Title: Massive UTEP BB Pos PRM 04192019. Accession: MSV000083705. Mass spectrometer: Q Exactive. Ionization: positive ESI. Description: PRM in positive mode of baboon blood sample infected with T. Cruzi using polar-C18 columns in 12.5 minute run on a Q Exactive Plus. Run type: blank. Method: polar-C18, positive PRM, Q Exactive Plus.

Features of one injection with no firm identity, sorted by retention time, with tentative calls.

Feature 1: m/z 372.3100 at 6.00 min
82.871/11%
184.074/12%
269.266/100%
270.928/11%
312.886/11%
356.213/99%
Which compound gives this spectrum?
Tentative composition C21H42NO4+. This scan alone may not settle the call.

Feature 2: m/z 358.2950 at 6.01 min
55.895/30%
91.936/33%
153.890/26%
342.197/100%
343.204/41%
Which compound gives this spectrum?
Tentative composition C20H40NO4+. This scan alone may not settle the call.

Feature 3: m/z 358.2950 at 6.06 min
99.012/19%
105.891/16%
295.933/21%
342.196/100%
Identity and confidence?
Ion formula C20H40NO4+; adduct and structure open. This scan alone may not settle the call.

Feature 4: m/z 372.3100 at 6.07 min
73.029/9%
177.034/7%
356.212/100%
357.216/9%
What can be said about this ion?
Tentative composition C21H42NO4+. This scan alone may not settle the call.

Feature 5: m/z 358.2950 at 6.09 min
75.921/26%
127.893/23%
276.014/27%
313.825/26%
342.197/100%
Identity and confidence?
Tentative composition C20H40NO4+. This scan alone may not settle the call.

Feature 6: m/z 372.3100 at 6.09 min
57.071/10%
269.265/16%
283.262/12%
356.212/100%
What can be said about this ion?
Tentative composition C21H42NO4+. This scan alone may not settle the call.

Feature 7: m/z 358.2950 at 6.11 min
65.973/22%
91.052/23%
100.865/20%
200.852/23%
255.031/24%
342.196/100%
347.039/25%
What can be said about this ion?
Tentative composition C20H40NO4+. This scan alone may not settle the call.

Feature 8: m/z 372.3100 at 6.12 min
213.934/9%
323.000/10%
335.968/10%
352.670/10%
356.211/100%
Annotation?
Tentative composition C21H42NO4+. This scan alone may not settle the call.

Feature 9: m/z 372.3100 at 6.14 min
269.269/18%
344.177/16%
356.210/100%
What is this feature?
Tentative composition C21H42NO4+. This scan alone may not settle the call.

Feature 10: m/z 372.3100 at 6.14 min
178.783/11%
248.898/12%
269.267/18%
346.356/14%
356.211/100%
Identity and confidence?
Tentative composition C21H42NO4+. This scan alone may not settle the call.

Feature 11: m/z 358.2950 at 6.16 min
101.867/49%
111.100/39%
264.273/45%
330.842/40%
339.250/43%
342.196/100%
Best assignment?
Ion formula C20H40NO4+; adduct and structure open. This scan alone may not settle the call.

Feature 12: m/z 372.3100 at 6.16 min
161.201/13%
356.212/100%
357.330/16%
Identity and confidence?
Tentative composition C21H42NO4+. This scan alone may not settle the call.

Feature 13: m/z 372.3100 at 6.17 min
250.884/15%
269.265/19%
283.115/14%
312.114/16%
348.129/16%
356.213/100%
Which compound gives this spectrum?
Tentative composition C21H42NO4+.

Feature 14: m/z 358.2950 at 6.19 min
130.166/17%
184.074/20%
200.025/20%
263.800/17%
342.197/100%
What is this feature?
Ion formula C20H40NO4+; adduct and structure open. This scan alone may not settle the call.

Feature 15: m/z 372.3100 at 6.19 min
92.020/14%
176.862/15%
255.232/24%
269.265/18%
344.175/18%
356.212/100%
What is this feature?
Tentative composition C21H42NO4+. This scan alone may not settle the call.

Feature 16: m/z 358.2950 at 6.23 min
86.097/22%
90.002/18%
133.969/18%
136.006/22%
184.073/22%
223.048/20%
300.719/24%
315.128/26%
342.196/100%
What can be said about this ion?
Tentative composition C20H40NO4+. This scan alone may not settle the call.

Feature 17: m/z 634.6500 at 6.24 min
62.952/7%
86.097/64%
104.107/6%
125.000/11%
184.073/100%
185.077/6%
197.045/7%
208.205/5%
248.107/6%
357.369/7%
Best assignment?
Formula: undetermined. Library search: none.

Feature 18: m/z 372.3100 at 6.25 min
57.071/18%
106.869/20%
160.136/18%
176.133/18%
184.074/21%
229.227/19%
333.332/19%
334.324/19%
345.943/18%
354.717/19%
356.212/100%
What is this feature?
Tentative composition C21H42NO4+.

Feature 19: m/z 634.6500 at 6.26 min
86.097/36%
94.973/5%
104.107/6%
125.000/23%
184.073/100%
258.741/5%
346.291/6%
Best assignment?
Formula: undetermined. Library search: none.

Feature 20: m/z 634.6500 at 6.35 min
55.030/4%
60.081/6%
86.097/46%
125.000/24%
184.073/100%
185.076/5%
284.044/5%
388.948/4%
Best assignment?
Formula: undetermined. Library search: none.

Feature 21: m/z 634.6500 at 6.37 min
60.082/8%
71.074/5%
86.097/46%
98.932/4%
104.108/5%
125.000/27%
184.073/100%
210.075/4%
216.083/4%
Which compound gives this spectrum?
Formula: undetermined. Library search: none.

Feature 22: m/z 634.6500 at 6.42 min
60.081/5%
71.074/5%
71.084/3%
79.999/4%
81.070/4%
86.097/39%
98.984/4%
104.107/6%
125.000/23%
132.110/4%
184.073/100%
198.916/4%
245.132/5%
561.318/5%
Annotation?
Formula: undetermined. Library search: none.

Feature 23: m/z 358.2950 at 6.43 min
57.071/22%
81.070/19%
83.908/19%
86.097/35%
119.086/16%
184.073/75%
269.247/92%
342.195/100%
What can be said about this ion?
Formula: undetermined. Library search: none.

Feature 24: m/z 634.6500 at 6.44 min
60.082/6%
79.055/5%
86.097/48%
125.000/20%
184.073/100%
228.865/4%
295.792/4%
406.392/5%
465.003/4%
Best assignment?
Formula: undetermined. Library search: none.

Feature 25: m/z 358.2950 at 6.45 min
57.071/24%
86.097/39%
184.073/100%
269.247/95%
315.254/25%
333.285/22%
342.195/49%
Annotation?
Formula: undetermined. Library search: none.

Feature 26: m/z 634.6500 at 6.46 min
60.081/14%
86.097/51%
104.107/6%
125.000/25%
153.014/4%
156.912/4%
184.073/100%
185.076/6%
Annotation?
Formula: undetermined. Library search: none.

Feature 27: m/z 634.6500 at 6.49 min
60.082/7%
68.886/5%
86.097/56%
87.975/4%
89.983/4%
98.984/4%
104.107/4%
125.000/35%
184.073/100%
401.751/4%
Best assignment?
Formula: undetermined. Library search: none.

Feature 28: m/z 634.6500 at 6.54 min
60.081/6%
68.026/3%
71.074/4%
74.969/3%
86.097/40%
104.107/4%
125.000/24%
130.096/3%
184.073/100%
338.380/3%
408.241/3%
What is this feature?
Formula: undetermined. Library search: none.

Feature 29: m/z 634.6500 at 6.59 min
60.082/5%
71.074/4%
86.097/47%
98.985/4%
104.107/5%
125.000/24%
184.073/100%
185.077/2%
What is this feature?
Formula: undetermined. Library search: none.
